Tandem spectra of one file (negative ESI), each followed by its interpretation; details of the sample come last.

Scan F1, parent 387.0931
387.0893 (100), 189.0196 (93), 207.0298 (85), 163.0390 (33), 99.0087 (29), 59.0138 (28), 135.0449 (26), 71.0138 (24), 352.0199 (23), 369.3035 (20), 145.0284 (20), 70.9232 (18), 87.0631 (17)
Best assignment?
Losses from the precursor: C6H12O6 to 207.0298. Small ions: 99.0087 C4H3O3-, 71.0138 C3H3O2-, 59.0138 C2H3O2-.

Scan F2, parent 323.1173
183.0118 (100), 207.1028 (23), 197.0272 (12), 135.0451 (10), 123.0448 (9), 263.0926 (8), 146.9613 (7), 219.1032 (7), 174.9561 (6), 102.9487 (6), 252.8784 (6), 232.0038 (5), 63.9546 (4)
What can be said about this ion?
Small ions: 123.0448 C7H7O2-. Tentative formulas, best first: C14H19N4O3S- (score 0.09, explains 55%).

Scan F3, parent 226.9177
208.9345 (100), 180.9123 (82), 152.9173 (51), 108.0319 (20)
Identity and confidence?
Reads as inorganic or metal-containing ion.

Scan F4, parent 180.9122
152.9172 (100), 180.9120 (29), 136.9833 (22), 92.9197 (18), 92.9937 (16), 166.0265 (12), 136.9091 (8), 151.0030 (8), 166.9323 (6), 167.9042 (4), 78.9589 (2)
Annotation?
Reads as inorganic or metal-containing ion.

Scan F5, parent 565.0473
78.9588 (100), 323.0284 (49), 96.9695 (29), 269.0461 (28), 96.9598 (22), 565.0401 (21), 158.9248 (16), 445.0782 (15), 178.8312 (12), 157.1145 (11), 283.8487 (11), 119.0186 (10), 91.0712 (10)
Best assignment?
[M-H]- of C15H24N2O17P2; probably Uridine diphosphate glucose, O=c1nc(O)ccn1C1OC(COP(=O)(O)OP(=O)(O)OC2OC(CO)C(O)C(O)C2O)C(O)C1O or a near isomer. Likely class: Pyrimidine nucleotides.
Chance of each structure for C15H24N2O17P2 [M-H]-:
- Uridine diphosphate glucose, O=c1nc(O)ccn1C1OC(COP(=O)(O)OP(=O)(O)OC2OC(CO)C(O)C(O)C2O)C(O)C1O (0.70)
- O=c1ccn(C2OC(COP(=O)(O)OP(=O)(O)OC3OC(C(O)CO)C(O)C3O)C(O)C2O)c(=O)[nH]1 (0.07)
- O=CC(O)C(O)C(O)C(CO)OP(=O)(OCC1OC(n2ccc(=O)[nH]c2=O)C(O)C1O)OP(=O)(O)O (0.04)
- not listed (0.19)
Peak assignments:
- m/z 565.0401 C15H23N2O17P2- precursor
- m/z 323.0284 C9H12N2O9P-
- m/z 269.0461 C7H15N2O5P2-
- m/z 96.9695 H2O4P-
- m/z 78.9588 O3P-

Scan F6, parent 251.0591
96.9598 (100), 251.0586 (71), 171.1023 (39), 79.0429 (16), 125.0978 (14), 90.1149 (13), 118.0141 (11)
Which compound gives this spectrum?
C9H15O6S-; most likely C9H16O6S as [M-H]-. No structure assigned.
Peak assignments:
- m/z 251.0586 C9H15O6S- precursor
- m/z 171.1023 C9H15O3-
- m/z 125.0978 C8H13O-
- m/z 96.9598 HO4S-
